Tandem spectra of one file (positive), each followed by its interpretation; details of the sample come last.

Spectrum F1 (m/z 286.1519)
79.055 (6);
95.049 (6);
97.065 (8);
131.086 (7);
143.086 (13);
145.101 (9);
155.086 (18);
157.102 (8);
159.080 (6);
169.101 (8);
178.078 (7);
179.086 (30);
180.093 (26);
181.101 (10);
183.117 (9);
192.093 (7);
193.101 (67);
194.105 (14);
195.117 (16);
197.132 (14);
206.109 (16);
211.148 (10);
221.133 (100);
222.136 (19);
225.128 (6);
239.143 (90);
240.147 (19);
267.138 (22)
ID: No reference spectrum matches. Formula: undetermined. By mass alone: 157.102 C12H13+, 143.086 C11H11+, 131.086 C10H11+, 97.065 C6H9O+, 95.049 C6H7O+, 79.055 C6H7+. Observed at 237 s.

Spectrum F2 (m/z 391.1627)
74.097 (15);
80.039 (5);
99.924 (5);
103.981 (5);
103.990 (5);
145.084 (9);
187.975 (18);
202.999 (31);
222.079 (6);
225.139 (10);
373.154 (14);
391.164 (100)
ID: Ion C21H24N2NaO4+, likely [M+Na]+ of C21H24N2O4; structure open. This ion alone may not settle the call. Observed at 239 s.
Fragment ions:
391.164: precursor
225.139: C15H17N2+ loss of C6H7NaO4
222.079: C14H10N2O+•
74.097: C4H12N+

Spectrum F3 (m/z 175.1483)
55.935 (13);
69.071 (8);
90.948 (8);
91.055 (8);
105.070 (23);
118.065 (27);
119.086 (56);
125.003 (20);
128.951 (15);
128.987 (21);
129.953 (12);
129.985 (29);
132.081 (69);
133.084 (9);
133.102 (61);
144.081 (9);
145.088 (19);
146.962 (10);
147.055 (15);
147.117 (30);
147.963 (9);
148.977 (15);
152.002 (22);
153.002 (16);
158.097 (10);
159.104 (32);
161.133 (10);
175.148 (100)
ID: Ion formula C13H19+; adduct and structure open. This scan alone may not settle the call. Observed at 342 s.

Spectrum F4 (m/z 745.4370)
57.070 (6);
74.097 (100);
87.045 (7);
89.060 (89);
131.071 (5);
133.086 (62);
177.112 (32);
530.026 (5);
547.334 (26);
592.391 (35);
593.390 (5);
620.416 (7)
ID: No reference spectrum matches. Formula: undetermined. By mass alone: 133.086 C6H13O3+, 89.060 C4H9O2+, 74.097 C4H12N+, 57.070 C4H9+. Possible markers: 133.086 (polyethylene glycol unit), 89.060 (polyethylene glycol unit). Observed at 245 s.

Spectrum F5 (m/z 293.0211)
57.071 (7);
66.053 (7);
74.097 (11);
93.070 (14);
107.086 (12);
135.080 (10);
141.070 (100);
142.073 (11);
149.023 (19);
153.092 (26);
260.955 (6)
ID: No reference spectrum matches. Formula: undetermined. By mass alone: 149.023 C8H5O3+, 141.070 C11H9+. Possible markers: 149.023 (phthalate). Observed at 339 s.

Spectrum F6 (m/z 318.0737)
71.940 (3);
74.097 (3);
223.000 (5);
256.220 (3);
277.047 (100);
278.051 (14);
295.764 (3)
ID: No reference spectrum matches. Ranked ion formulas (unconfirmed): C12H17NO7P+ (60% of fragment height). If right, neutral C12H16NO7P, [M+H]+. Under C12H17NO7P+: main product ions: 277.047 C10H14O7P+, 223.000 C6H8O7P+. Observed at 337 s.

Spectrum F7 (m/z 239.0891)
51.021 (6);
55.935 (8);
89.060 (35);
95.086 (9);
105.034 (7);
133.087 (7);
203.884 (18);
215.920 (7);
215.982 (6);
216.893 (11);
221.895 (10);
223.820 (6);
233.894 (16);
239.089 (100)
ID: Ion formula C10H16NaO5+; adduct and structure open. This ion alone may not settle the call. Observed at 213 s.

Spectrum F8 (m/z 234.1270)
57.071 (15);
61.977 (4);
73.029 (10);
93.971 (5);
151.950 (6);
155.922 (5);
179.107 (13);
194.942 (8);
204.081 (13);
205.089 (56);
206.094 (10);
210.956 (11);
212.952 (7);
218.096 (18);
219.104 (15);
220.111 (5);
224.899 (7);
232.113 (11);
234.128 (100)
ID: Tentative composition C17H16N+. Observed at 274 s.
Fragment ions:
234.128: precursor
218.096: C16H12N+ loss of CH4
205.089: C15H11N+•
204.081: C15H10N+ loss of C2H6
57.071: C4H9+ loss of C13H7N

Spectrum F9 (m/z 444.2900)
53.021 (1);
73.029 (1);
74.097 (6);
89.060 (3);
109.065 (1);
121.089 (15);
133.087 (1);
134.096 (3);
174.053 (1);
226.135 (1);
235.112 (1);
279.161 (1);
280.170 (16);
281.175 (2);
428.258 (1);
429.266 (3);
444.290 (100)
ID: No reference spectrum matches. Formula: undetermined. By mass alone: 133.087 C6H13O3+, 109.065 C7H9O+, 89.060 C4H9O2+, 73.029 C3H5O2+. Possible markers: 89.060 (polyethylene glycol unit). Observed at 309 s.

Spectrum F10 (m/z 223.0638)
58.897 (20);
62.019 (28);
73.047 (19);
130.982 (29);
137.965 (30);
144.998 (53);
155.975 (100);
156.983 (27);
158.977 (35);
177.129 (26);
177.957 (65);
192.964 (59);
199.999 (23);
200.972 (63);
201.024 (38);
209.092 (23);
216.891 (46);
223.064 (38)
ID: Likely inorganic or metal-containing ion. This scan alone may not settle the call. Observed at 213 s.

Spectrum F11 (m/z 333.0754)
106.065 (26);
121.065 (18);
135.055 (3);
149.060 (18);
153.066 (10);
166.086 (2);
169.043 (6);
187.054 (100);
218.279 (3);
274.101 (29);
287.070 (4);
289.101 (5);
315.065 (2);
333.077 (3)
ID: Ion formula C20H13O5+; adduct and structure open. This scan alone may not settle the call. Observed at 290 s.

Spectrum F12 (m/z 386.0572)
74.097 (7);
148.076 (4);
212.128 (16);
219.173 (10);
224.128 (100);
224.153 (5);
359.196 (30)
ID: Ion formula C16H17KN3O4S+; adduct and structure open. This ion alone may not settle the call. Some main peaks are unassigned, so the spectrum may be mixed. Observed at 144 s.

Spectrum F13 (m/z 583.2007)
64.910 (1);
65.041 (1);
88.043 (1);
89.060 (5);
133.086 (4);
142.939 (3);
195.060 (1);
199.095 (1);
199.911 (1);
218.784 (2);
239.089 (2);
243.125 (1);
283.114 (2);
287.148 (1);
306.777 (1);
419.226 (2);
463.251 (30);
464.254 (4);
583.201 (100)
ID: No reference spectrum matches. Formula: undetermined. By mass alone: 133.086 C6H13O3+, 89.060 C4H9O2+. Possible markers: 133.086 (polyethylene glycol unit), 89.060 (polyethylene glycol unit). Observed at 218 s.

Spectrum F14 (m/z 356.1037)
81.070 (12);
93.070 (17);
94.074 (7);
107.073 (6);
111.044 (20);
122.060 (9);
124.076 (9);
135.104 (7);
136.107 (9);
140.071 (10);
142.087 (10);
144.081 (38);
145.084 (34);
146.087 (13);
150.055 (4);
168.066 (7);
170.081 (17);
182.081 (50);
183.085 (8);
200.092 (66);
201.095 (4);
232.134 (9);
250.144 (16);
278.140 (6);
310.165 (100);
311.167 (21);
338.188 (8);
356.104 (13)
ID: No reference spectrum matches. Formula: undetermined. By mass alone: 144.081 C10H10N+, 142.087 C7H12NO2+, 140.071 C7H10NO2+, 124.076 C7H10NO+, 122.060 C7H8NO+, 111.044 C6H7O2+, 93.070 C7H9+, 81.070 C6H9+. Observed at 292 s.

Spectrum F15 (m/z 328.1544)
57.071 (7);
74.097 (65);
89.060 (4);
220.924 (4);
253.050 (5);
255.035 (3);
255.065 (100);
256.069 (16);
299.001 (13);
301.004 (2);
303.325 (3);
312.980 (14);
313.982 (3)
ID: Ion formula C19H22NO4+; adduct and structure open. This scan alone may not settle the call. Observed at 337 s.
Ranked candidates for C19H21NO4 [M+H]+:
14% CCN(CC)Cc1c(O)ccc2c1OC(=Cc1ccc(C)o1)C2=O
86% something else
Fragment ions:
255.065: C15H11O4+ loss of C4H11N
74.097: C4H12N+
57.071: C4H9+

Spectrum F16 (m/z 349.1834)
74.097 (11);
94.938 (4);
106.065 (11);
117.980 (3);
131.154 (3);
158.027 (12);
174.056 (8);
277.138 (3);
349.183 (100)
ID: Tentative composition C14H30NaO8+. This ion alone may not settle the call. Observed at 150 s.

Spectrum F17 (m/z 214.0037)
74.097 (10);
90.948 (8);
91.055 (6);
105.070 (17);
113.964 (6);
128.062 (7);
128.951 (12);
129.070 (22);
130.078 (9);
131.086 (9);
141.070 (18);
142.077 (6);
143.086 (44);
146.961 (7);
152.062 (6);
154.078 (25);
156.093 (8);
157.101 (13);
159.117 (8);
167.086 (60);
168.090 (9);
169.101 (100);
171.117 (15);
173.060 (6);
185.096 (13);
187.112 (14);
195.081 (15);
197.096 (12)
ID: Likely inorganic or metal-containing ion. This scan alone may not settle the call. Observed at 340 s.

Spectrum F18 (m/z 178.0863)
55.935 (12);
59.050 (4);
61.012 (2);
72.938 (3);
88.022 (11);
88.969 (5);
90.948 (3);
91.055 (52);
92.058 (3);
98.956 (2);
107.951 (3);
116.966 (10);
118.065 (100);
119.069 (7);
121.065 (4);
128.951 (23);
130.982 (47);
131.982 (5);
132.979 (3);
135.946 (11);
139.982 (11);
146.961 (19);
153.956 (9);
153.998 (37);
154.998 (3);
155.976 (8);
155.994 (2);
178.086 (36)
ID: Ion formula C10H12NO2+; adduct and structure open. Observed at 179 s.

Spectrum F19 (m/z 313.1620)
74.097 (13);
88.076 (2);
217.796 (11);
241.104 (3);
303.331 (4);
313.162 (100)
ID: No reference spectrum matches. Formula: undetermined. By mass alone: 88.076 C4H10NO+, 74.097 C4H12N+. Observed at 288 s.

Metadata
Mass spectrometer: Q Exactive HF
Preparation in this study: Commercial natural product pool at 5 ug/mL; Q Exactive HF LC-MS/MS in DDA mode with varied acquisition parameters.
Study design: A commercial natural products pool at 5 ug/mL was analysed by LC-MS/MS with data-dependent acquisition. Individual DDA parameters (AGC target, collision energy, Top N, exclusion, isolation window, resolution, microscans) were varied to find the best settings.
Dose: 5 ug/mL
Method: DDA, isolation window setting 3
Material: commercial natural products pool
Data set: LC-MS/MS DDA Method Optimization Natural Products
Tags: Natural compounds, Parameters, DDA
MassIVE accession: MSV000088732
